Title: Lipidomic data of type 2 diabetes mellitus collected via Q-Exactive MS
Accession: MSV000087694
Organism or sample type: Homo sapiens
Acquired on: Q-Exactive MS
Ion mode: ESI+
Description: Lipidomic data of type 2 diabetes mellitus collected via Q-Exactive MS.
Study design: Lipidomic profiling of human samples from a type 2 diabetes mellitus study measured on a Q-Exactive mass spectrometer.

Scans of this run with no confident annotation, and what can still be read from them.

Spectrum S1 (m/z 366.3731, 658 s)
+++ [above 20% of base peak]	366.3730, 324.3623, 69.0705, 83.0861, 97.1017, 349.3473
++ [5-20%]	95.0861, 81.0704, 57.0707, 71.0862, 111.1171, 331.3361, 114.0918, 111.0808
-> Ion formula C24H48NO+; adduct and structure open. (p = 1.00)

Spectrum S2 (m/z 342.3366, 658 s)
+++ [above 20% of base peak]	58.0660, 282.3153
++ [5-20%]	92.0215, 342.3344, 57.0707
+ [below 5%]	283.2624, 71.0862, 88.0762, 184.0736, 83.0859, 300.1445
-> Ion C21H44NO2+, likely [M+H]+ of C21H43NO2; structure open. (p = 0.86)

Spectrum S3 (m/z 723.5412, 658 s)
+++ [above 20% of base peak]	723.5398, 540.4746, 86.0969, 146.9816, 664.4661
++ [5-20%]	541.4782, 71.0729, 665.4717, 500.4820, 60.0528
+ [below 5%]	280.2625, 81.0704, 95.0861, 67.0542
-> Ion formula C39H77N2NaO6P+; adduct and structure open.

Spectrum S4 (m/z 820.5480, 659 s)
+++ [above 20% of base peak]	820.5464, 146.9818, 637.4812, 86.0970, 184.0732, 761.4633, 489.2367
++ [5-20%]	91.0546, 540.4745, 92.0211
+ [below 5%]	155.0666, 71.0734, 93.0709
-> Ion C44H80NNaO9P+, likely [M+Na]+ of C44H80NO9P; structure open. (p = 0.75)

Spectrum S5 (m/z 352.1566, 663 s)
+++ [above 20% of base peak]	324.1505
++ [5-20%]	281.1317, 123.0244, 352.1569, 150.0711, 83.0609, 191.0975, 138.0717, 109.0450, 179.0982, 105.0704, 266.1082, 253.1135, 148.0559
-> Fragments with one fitting formula: 105.0704 C8H9+, 83.0609 C4H7N2+.

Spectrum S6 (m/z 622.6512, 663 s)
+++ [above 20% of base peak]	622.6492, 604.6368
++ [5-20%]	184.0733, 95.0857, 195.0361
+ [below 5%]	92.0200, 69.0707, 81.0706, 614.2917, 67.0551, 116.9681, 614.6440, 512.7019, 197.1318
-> Best ion formula, uncertain: C41H84NO2+. This scan alone may not settle the call.

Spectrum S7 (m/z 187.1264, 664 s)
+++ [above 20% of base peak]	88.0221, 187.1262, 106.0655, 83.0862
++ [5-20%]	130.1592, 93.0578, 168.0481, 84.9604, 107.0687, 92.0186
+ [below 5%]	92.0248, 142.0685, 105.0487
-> [M+H]+ of C9H18N2S; a weak lead is 3-cyclohexyl-1,1-dimethylthiourea, CN(C)C(=S)NC1CCCCC1 or something close to it. (p = 0.52).
Chance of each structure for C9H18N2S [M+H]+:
- 3-cyclohexyl-1,1-dimethylthiourea, CN(C)C(=S)NC1CCCCC1, p=36%
- not listed, p=64%

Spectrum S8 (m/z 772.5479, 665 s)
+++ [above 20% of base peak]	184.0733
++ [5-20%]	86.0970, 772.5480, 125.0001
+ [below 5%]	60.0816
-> Likely the lipid PC 34:3;O (C42H78NO9P, [M+H]+). (p = 0.87)

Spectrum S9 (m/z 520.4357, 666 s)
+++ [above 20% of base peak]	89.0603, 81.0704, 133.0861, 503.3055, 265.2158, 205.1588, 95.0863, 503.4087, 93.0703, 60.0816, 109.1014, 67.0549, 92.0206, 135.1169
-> Best ion formula, uncertain: C32H58NO4+. (p = 0.70)

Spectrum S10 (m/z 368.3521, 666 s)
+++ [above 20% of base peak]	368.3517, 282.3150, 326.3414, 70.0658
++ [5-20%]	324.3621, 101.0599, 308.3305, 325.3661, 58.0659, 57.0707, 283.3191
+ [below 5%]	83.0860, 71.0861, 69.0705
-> Ion formula C23H46NO2+; adduct and structure open.

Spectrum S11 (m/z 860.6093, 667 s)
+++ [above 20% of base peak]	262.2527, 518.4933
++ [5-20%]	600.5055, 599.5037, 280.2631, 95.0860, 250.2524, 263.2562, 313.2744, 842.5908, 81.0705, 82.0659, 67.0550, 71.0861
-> Ion formula C46H86NO13+; adduct and structure open.

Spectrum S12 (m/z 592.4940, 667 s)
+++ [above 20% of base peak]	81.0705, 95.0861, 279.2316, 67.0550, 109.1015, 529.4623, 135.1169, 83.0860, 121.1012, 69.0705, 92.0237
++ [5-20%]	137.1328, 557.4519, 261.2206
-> Ion C36H66NO5+, likely [M+NH4]+ of C36H62O5; structure open. (p = 0.87)

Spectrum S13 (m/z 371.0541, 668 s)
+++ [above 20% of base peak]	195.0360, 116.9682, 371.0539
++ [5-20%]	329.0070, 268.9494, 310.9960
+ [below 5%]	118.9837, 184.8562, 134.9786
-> Reads as metal adduct ion. (p = 0.78)

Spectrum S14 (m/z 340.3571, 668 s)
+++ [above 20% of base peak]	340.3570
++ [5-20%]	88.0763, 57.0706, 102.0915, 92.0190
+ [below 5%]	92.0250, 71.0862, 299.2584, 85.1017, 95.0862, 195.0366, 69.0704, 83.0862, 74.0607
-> [M+H]+ of C22H45NO; a weak lead is Docosanamide, CCCCCCCCCCCCCCCCCCCCCC(N)=O or something close to it. Class: Fatty Acyls. (p = 0.61).
Chance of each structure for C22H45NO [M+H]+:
- Docosanamide, CCCCCCCCCCCCCCCCCCCCCC(N)=O, p=61%
- not listed, p=39%

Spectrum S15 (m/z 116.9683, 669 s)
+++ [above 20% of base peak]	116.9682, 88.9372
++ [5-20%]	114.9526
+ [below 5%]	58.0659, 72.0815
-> Reads as inorganic or metal-containing ion. (p = 0.80)
